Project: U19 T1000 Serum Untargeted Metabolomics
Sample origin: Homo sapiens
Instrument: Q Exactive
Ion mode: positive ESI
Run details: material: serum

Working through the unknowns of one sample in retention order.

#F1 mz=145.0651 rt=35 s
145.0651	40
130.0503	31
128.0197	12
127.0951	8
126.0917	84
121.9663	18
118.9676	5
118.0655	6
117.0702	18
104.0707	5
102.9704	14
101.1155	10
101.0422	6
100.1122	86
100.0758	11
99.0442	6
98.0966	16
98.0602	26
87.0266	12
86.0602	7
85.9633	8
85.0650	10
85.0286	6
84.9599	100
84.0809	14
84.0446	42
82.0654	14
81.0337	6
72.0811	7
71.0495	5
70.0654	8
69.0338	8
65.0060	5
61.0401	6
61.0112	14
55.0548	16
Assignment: Losses from the precursor: CO to 117.0702. By mass alone: 117.0702 C9H9+, 98.0966 C6H12N+, 84.0809 C5H10N+, 82.0654 C5H8N+, 72.0811 C4H10N+, 70.0654 C4H8N+. No formula scored well. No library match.

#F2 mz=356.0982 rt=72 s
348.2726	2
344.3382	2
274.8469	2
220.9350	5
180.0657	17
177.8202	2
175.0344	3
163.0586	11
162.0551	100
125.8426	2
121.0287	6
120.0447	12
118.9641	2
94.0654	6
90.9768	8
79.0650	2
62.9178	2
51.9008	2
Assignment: Ion formula probably C15H18NO9+. This ion alone may not settle the call.
Assigned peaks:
- 180.0657 C9H10NO3+
- 162.0551 C9H8NO2+
- 121.0287 C7H5O2+
- 120.0447 C7H6NO+
- 94.0654 C6H8N+

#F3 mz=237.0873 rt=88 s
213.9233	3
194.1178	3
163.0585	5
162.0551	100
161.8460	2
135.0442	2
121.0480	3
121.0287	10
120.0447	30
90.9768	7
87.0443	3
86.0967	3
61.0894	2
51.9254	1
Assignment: Likely 2-[(4-acetamidobenzoyl)amino]acetic acid, CC(=O)Nc1ccc(C(=O)NCC(=O)O)cc1 (C11H12N2O4, [M+H]+).
Assigned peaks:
- 162.0551 C9H8NO2+ (piece *C(=O)c1ccc(NC(C)=O)cc1)
- 121.0287 C7H5O2+
- 120.0447 C7H6NO+
Structure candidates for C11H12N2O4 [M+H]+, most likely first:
- 2-[(4-acetamidobenzoyl)amino]acetic acid, CC(=O)Nc1ccc(C(=O)NCC(=O)O)cc1: 0.71
- not listed: 0.29

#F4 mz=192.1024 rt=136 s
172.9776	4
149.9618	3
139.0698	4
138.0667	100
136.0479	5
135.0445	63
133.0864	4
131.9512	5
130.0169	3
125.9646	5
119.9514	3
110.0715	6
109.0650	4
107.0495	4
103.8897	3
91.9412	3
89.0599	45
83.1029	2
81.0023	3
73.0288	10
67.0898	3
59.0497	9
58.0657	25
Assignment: Ion formula probably C11H14NO2+. This ion alone may not settle the call.
Assigned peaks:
- 135.0445 C8H7O2+ loss of C3H7N
- 73.0288 C3H5O2+
- 59.0497 C3H7O+
- 58.0657 C3H8N+

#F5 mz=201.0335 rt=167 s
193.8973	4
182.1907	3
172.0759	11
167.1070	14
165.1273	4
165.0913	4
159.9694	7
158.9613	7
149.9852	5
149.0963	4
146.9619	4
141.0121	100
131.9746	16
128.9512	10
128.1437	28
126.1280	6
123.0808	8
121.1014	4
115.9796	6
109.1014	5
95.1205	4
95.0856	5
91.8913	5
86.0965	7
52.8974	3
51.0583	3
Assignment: Ion formula probably C7H9N2O3S+.
Assigned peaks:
- 141.0121 C5H5N2OS+ loss of C2H4O2
- 131.9746 C3H2NO3S+ loss of C4H7N
- 115.9796 C3H2NO2S+ loss of C4H7NO

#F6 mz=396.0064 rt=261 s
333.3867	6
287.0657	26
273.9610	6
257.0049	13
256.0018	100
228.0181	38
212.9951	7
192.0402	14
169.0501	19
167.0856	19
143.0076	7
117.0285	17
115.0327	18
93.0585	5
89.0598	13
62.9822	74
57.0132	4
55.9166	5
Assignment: By mass alone: 169.0501 C8H9O4+, 89.0598 C4H9O2+. No formula scored well. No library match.
